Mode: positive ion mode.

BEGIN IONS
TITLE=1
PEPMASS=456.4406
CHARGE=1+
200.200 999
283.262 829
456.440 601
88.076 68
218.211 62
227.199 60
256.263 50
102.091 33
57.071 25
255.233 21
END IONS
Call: Ranked ion formulas (unconfirmed): C28H58NO3+ (90% of fragment height). The first would be C28H57NO3 as [M+H]+. Assuming C28H58NO3+: peaks explained: 283.262 C18H35O2+, 256.263 C16H34NO+, 227.199 C14H27O2+, 218.211 C12H28NO2+, 200.200 C12H26NO+, 88.076 C4H10NO+. Observed at 4533 s.

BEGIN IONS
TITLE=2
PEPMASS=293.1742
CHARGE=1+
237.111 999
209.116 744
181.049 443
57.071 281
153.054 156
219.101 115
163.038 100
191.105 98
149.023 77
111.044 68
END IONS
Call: C17H25O4+; most likely C17H24O4 as [M+H]+. No structure assigned. This scan alone may not settle the call. Observed at 4531 s.
Fragment ions: 57.071 = C4H9+ | 111.044 = C6H7O2+ | 149.023 = C8H5O3+ | 153.054 = C8H9O3+ | 163.038 = C9H7O3+ | 181.049 = C9H9O4+ | 191.105 = C12H15O2+ | 209.116 = C12H17O3+ | 219.101 = C13H15O3+ | 237.111 = C13H17O4+

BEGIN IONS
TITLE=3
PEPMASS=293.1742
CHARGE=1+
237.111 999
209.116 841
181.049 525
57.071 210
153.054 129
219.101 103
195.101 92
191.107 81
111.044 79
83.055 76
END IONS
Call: C17H25O4+; most likely C17H24O4 as [M+H]+. No structure assigned. Observed at 4532 s.
Fragment ions: 57.071 = C4H9+ | 111.044 = C6H7O2+ | 153.054 = C8H9O3+ | 181.049 = C9H9O4+ | 191.107 = C12H15O2+ | 195.101 = C11H15O3+ | 209.116 = C12H17O3+ | 219.101 = C13H15O3+ | 237.111 = C13H17O4+

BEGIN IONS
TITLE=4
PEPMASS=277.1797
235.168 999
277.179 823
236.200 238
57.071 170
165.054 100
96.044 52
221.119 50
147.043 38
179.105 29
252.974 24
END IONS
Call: Best ion formula, uncertain: C17H25O3+. Observed at 4530 s.
Candidates for C17H24O3 [M+H]+, with the chance of each: (2,6-ditert-butyl-4-formylphenyl) acetate, CC(=O)Oc1c(C(C)(C)C)cc(C=O)cc1C(C)(C)C, p=0.30 | 3,5-Di-tert-butyl-4-hydroxycinnamic acid, (E)-, CC(C)(C)c1cc(C=CC(=O)O)cc(C(C)(C)C)c1O, p=0.24 | none of these, p=0.46
Fragment ions: 57.071 = C4H9+ | 165.054 = C9H9O3+ | 235.168 = C15H23O2+ | 277.179 = C17H25O3+ (precursor)

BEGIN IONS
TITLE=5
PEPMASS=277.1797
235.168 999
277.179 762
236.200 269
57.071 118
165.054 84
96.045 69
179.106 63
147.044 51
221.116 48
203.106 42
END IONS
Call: Best ion formula, uncertain: C17H25O3+. Observed at 4531 s.
Candidates for C17H24O3 [M+H]+, with the chance of each: (2,6-ditert-butyl-4-formylphenyl) acetate, CC(=O)Oc1c(C(C)(C)C)cc(C=O)cc1C(C)(C)C, p=0.30 | 3,5-Di-tert-butyl-4-hydroxycinnamic acid, (E)-, CC(C)(C)c1cc(C=CC(=O)O)cc(C(C)(C)C)c1O, p=0.24 | none of these, p=0.46
Fragment ions: 57.071 = C4H9+ | 147.044 = C9H7O2+ | 165.054 = C9H9O3+ | 179.106 = C11H15O2+ | 203.106 = C13H15O2+ | 221.116 = C13H17O3+ | 235.168 = C15H23O2+ | 277.179 = C17H25O3+ (precursor)

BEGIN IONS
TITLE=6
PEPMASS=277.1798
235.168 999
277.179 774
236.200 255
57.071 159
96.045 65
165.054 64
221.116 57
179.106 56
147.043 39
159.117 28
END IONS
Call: Best ion formula, uncertain: C17H25O3+. Observed at 4533 s.
Candidates for C17H24O3 [M+H]+, with the chance of each: (2,6-ditert-butyl-4-formylphenyl) acetate, CC(=O)Oc1c(C(C)(C)C)cc(C=O)cc1C(C)(C)C, p=0.30 | 3,5-Di-tert-butyl-4-hydroxycinnamic acid, (E)-, CC(C)(C)c1cc(C=CC(=O)O)cc(C(C)(C)C)c1O, p=0.24 | none of these, p=0.46
Fragment ions: 57.071 = C4H9+ | 165.054 = C9H9O3+ | 179.106 = C11H15O2+ | 221.116 = C13H17O3+ | 235.168 = C15H23O2+ | 277.179 = C17H25O3+ (precursor)

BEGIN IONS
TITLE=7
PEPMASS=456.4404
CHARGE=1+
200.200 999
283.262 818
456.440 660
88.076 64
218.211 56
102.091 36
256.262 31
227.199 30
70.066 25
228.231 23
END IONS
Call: Ranked ion formulas (unconfirmed): C28H58NO3+ (88% of fragment height). The first would be C28H57NO3 as [M+H]+. Assuming C28H58NO3+: fragments: 283.262 C18H35O2+, 218.211 C12H28NO2+, 200.200 C12H26NO+, 88.076 C4H10NO+. Observed at 4532 s.

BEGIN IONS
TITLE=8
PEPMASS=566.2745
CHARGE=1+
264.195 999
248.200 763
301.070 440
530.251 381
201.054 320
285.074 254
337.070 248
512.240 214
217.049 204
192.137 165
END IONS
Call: Losses from the precursor: 2 H2O to 530.251, 3 H2O to 512.240. Ranked ion formulas (unconfirmed): C32H40NO8+ (82% of fragment height). Observed at 4529 s.

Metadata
Organism: Streptomyces coelicolor
MS platform: Diones UltiMate 3000
Study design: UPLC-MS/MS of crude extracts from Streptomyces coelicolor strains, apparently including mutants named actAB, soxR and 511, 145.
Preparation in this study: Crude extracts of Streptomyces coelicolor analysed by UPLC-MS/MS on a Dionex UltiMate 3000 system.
Data set: Streptomyces data August 2019
